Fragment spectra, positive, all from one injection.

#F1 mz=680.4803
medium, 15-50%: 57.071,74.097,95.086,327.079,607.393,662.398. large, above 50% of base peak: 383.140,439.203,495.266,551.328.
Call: Fragment formulas: 495.266 C30H40O4P+, 439.203 C26H32O4P+. Tentatively Tris(2,4-di-tert-butylphenyl)phosphate, CC(C)(C)c1ccc(OP(=O)(Oc2ccc(C(C)(C)C)cc2C(C)(C)C)Oc2ccc(C(C)(C)C)cc2C(C)(C)C)c(C(C)(C)C)c1 or a related isomer (C42H63O4P, [M+NH4]+). Observed at 11.8 min.
Structure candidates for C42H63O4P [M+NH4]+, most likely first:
Tris(2,4-di-tert-butylphenyl)phosphate, CC(C)(C)c1ccc(OP(=O)(Oc2ccc(C(C)(C)C)cc2C(C)(C)C)Oc2ccc(C(C)(C)C)cc2C(C)(C)C)c(C(C)(C)C)c1, p=44%
other, p=56%

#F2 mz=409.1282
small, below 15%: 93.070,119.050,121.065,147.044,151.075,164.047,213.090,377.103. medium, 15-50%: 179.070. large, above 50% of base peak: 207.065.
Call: Ion C23H21O7+, likely [M+H]+ of C23H20O7; structure open. This scan alone may not settle the call. Observed at 9.3 min.
Structure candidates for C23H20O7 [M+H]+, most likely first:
COc1cc2c(cc1OC)Oc1c(oc3c4c(ccc3c1=O)OC(C)(C)C=C4)CO2, p=8%
C=C(C)C1Cc2c(ccc3c(=O)c4c(oc23)COc2cc(OC)c(OC)cc2O4)O1, p=3%
COC1=CC(=O)C2(C=C1OC)OCC1Oc3c(ccc4c3C#CC(C)(C)O4)C(=O)C12 (in silico), p=3%
other, p=86%

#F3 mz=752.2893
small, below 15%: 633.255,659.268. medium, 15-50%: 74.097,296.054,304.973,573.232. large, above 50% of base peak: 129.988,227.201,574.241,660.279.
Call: Candidate ion formulas, none certain: C37H47NNaO14+ (74% of fragment height). Fragments with one fitting formula: 74.097 C4H12N+. Observed at 12.0 min.

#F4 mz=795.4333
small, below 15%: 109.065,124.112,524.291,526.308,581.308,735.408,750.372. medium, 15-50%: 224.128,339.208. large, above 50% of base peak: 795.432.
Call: Tentatively Isoleurosine, CCC1CC2CN(CCc3c([nH]c4ccccc34)C(C(=O)OC)(c3cc4c(cc3OC)N(C)C3C(O)(C(=O)OC)C(OC(C)=O)C5(CC)C=CCN6CCC43C65)C2)C1 or a related isomer (C46H58N4O8, [M+H]+). Observed at 6.0 min.
Structure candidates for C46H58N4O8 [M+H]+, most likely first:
Isoleurosine, CCC1CC2CN(CCc3c([nH]c4ccccc34)C(C(=O)OC)(c3cc4c(cc3OC)N(C)C3C(O)(C(=O)OC)C(OC(C)=O)C5(CC)C=CCN6CCC43C65)C2)C1, p=33%
CCC1=CCN2CCC34c5cc(C6(C(=O)OC)CC7CC(CC)CN(CCc8c6[nH]c6ccccc86)C7)c(OC)cc5N(C)C3C(O)(C(=O)OC)C(OC(C)=O)C1C24, p=8%
CCC12C=CCN3CCC4(c5cc(C6(C(=O)OC)CC7CN(CCc8c6[nH]c6ccccc86)CC(C)(C)C7)c(OC)cc5N(C)C4C(O)(C(=O)OC)C1OC(C)=O)C32, p=3%
other, p=56%

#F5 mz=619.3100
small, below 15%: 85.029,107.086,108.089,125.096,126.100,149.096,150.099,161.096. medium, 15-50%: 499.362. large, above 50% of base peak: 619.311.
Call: Fragments with one fitting formula: 149.096 C10H13O+, 125.096 C8H13O+, 107.086 C8H11+. Observed at 10.8 min.

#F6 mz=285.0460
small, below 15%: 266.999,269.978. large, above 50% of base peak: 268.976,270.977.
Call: Reads as inorganic or metal-containing ion. Observed at 15.0 min.

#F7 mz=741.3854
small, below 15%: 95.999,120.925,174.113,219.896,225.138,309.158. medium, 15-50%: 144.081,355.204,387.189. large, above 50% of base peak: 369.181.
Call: Best ion formula, uncertain: C42H53N4O8+. Another ion of the same compound would help confirm this. Observed at 3.6 min.

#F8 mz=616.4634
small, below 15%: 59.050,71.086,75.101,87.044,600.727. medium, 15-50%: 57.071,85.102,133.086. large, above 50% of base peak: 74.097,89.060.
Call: Best ion formula, uncertain: C30H66NO11+. Observed at 9.9 min.

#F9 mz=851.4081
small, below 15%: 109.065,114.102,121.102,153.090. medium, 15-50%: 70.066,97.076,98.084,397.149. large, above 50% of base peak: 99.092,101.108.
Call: Fragments with one fitting formula: 101.108 C5H13N2+, 99.092 C5H11N2+, 97.076 C5H9N2+. Observed at 8.6 min.

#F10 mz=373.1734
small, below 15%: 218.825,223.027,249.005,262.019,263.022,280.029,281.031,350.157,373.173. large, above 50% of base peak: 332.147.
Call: Candidate ion formulas, none certain: C24H25N2S+ (35% of fragment height). Observed at 4.9 min.

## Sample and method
MS platform: Q Exactive HF
Study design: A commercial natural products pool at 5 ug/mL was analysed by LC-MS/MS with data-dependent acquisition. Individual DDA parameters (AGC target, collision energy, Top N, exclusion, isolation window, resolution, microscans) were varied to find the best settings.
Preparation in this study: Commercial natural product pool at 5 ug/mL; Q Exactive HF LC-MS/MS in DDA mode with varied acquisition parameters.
Method: DDA, AGC target 5E5
Dose: 5 ug/mL
Material: commercial natural products pool
Dataset: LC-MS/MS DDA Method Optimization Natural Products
Keywords: Natural compounds, Parameters, DDA
